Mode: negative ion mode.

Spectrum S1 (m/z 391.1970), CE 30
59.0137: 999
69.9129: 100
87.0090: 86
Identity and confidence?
Tentative composition C18H31O9-. The spectrum may be mixed. Observed at 1135 s.
Annotated peaks: 59.0137 = C2H3O2- | 87.0090 = C3H3O3-

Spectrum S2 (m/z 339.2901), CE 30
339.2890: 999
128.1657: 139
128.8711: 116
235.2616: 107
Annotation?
Tentative composition C21H39O3-. The spectrum may be mixed. Observed at 1135 s.

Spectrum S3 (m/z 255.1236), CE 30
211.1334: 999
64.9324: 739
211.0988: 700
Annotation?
The ion is C13H19O5-. The spectrum may be mixed. Observed at 1135 s.

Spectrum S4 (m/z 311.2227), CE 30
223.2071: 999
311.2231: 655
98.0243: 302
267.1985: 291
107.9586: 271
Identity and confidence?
Tentative composition C18H31O4-. The spectrum may be mixed. Observed at 1136 s.
Annotated peaks: 223.2071 = C15H27O- (C3H4O3 lost) | 311.2231 = precursor

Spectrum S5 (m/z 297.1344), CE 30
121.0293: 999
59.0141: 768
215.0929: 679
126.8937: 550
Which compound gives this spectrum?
Tentative composition C15H21O6-. The spectrum may be mixed. Observed at 1136 s.
Annotated peaks: 59.0141 = C2H3O2- | 121.0293 = C7H5O2- (C8H16O4 lost) | 215.0929 = C10H15O5- (C5H6O lost)

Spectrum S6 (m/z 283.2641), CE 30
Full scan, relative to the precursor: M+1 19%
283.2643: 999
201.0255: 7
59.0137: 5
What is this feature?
The ion is C18H35O2-. Possibly formed in the source. Observed at 1136 s.

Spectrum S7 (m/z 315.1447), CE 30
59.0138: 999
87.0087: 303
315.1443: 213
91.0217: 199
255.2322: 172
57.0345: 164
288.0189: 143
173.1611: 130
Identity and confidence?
The ion is C15H23O7-. A better scan would help confirm this. The spectrum may be mixed. Observed at 1136 s.
Annotated peaks: 57.0345 = C3H5O- | 59.0138 = C2H3O2- | 87.0087 = C3H3O3- | 315.1443 = precursor

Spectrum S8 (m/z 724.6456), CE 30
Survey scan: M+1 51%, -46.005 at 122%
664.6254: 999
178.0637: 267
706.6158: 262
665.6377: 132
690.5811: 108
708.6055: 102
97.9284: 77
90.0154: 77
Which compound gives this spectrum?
The ion is C44H86NO6-. A better scan would help confirm this. Observed at 1136 s.
Annotated peaks: 178.0637 = C10H10O3-• | 664.6254 = C42H82NO4- (C2H4O2 lost)

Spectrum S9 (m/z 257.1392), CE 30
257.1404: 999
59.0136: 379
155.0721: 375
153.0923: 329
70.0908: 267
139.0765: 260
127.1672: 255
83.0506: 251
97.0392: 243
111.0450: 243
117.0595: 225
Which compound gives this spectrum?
Tentative composition C13H21O5-. The spectrum may be mixed. Observed at 1137 s.
Annotated peaks: 59.0136 = C2H3O2- (C11H18O3 lost) | 83.0506 = C5H7O- (C8H14O4 lost) | 111.0450 = C6H7O2- (C7H14O3 lost) | 139.0765 = C8H11O2- (C5H10O3 lost) | 153.0923 = C9H13O2- (C4H8O3 lost) | 155.0721 = C8H11O3- (C5H10O2 lost) | 257.1404 = precursor

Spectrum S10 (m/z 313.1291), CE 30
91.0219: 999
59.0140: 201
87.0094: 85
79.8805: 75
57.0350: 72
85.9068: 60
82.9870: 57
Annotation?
The ion is C15H21O7-. This ion alone may not settle the call. Some main peaks are unassigned, so the spectrum may be mixed. The spectrum may be mixed. Observed at 1137 s.

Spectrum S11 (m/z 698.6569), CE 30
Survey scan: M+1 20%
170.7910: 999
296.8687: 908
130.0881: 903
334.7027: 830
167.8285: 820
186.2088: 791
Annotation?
Tentative composition C43H86NO5-. What was isolated is the M+2 isotope of that ion. Observed at 1137 s.

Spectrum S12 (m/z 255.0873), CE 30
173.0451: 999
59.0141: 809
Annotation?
Tentative composition C12H15O6-. The spectrum may be mixed. Observed at 1137 s.
Annotated peaks: 59.0141 = C2H3O2- (C10H12O4 lost) | 173.0451 = C7H9O5- (C5H6O lost)

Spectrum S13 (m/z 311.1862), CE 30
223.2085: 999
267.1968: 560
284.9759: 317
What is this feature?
Likely formula C17H28O5 ([M-H]-, ion C17H27O5-). The spectrum may be mixed. Observed at 1137 s.

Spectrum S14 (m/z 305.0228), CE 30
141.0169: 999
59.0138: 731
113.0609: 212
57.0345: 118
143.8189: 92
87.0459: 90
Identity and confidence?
Reads as salt cluster ion (C8H12O8Na3-). The spectrum may be mixed. Observed at 1137 s.

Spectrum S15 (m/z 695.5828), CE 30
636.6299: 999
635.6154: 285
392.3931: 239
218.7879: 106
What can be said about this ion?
Likely inorganic or metal-containing ion. The spectrum may be mixed. Observed at 1137 s.

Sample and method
Acquired on: Thermo Orbitrap ID-X Tribrid
Sample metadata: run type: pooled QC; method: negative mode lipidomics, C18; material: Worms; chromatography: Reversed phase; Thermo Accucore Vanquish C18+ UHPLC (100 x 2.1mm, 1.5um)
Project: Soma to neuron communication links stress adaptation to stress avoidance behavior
